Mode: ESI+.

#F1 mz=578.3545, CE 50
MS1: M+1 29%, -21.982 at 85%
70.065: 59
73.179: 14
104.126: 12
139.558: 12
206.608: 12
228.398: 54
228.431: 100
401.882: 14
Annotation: Best ion formula, uncertain: C29H48N5O7+. A better scan would help confirm this. Some main peaks are unassigned, so the spectrum may be mixed. Eluted at 3.5 min.

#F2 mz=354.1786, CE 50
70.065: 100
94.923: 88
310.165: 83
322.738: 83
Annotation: Likely CC(C)C(N)C(=O)NC(C(=O)NC(C(=O)O)C(C)C)C(C)C or a close isomer (C15H29N3O4, [M+K]+). This ion alone may not settle the call. (p = 0.72). Eluted at 3.5 min.
Annotated peaks: 70.065 C4H8N+

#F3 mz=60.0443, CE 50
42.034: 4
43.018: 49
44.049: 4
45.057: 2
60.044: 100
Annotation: The ion is C2H6NO+. (p = 1.00). Eluted at 3.5 min.
Annotated peaks: 60.044 C2H6NO+ precursor; 43.018 C2H3O+ loss of NH3; 42.034 C2H4N+ loss of H2O

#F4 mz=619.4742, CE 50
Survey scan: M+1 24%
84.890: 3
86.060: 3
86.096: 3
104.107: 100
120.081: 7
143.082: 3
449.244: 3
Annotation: Small ions: 120.081 C8H10N+, 104.107 C5H14NO+. Eluted at 3.5 min.

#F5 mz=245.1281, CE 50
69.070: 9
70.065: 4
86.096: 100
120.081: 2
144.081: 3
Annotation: Tentatively cyclo(L-Phe-D-Pro), O=C1NC(Cc2ccccc2)C(=O)N2CCCC12 or a related isomer (C14H16N2O2, [M+H]+). (p = 0.63) The spectrum may be mixed. Eluted at 3.5 min.
Chance of each structure for C14H16N2O2 [M+H]+: cyclo(L-Phe-D-Pro), O=C1NC(Cc2ccccc2)C(=O)N2CCCC12: 33%; none of these: 67%
Annotated peaks: 86.096 C5H12N+ loss of C9H5NO2; 69.070 C5H9+ loss of C9H8N2O2

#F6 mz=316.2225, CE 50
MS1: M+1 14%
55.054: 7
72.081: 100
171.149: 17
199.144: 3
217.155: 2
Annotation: Likely CC(C)C(N)C(=O)NC(C(=O)NC(C(=O)O)C(C)C)C(C)C or a close isomer (C15H29N3O4, [M+H]+). (p = 0.77). Eluted at 3.5 min.
Chance of each structure for C15H29N3O4 [M+H]+: CC(C)C(N)C(=O)NC(C(=O)NC(C(=O)O)C(C)C)C(C)C: 77%; none of these: 23%
Annotated peaks: 171.149 C9H19N2O+ loss of C6H11NO3; 72.081 C4H10N+; 55.054 C4H7+

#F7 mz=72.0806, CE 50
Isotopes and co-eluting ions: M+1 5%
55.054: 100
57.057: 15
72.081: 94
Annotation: The ion is C4H10N+. (p = 1.00). Eluted at 3.5 min.
Annotated peaks: 72.081 C4H10N+ precursor; 55.054 C4H7+ loss of NH3

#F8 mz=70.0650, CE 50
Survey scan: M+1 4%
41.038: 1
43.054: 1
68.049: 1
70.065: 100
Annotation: The ion is C4H8N+. (p = 0.99). Eluted at 3.5 min.
Annotated peaks: 70.065 C4H8N+ precursor; 43.054 C3H7+ loss of HCN; 41.038 C3H5+ loss of CH3N

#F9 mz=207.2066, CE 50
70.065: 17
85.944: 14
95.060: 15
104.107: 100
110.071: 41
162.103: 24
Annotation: Best ion formula, uncertain: C10H27N2O2+. (p = 0.90). Eluted at 3.5 min.
Annotated peaks: 104.107 C5H14NO+ loss of C5H13NO; 70.065 C4H8N+ loss of C6H19NO2

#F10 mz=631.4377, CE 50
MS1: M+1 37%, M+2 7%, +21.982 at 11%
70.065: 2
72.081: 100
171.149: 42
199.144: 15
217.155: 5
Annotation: Best ion formula, uncertain: C30H59N6O8+. (p = 0.88). Eluted at 3.6 min.
Chance of each structure for C15H29N3O4 [2M+H]+: CC(C)C(N)C(=O)NC(C(=O)NC(C(=O)O)C(C)C)C(C)C: 30%; none of these: 70%
Annotated peaks: 199.144 C10H19N2O2+; 171.149 C9H19N2O+; 72.081 C4H10N+

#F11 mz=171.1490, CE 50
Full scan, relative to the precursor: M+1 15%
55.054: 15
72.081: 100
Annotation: Likely formula C9H18N2O ([M+H]+, ion C9H19N2O+). Likely class: Carboxylic acids and derivatives. (p = 0.74). Eluted at 3.6 min.
Chance of each structure for C9H18N2O [M+H]+: CC(C)C(N)C(=O)N1CCCC1: 27%; none of these: 73%
Annotated peaks: 72.081 C4H10N+ loss of C5H9NO; 55.054 C4H7+ loss of C5H12N2O

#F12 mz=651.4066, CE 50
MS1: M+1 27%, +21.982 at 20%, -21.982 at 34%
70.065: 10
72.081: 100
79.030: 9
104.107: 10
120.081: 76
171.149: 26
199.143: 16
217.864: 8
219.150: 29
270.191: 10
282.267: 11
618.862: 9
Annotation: Likely formula C16H27N3O4 ([2M+H]+, ion C32H55N6O8+). This ion alone may not settle the call. (p = 0.87). Eluted at 3.6 min.
Annotated peaks: 219.150 C13H19N2O+; 199.143 C10H19N2O2+; 171.149 C9H19N2O+; 120.081 C8H10N+; 104.107 C5H14NO+; 72.081 C4H10N+; 70.065 C4H8N+

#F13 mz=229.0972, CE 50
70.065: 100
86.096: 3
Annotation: Best ion formula, uncertain: C13H13N2O2+. This ion alone may not settle the call. (p = 0.71) The spectrum may be mixed. Eluted at 3.6 min.
Annotated peaks: 70.065 C4H8N+ loss of C9H5NO2

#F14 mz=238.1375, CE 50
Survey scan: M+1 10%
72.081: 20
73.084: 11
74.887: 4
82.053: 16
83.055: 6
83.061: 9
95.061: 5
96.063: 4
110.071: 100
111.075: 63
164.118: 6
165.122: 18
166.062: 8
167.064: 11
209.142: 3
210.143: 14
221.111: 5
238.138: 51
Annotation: Likely formula C11H16N4O2 ([M+H]+, ion C11H17N4O2+). What was isolated is the M+1 isotope of that ion. (p = 0.78). Eluted at 3.6 min.

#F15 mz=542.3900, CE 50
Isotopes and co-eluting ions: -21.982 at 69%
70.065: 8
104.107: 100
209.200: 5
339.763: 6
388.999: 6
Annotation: Small ions: 104.107 C5H14NO+, 70.065 C4H8N+. Eluted at 3.6 min.

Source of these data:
Organism: Escherichia coli
Acquired on: Thermo Orbitrap Exploris 240
Strain: clinical isolate
Time: 4 h
Treatment: untreated growth control
Material: culture supernatant
Title: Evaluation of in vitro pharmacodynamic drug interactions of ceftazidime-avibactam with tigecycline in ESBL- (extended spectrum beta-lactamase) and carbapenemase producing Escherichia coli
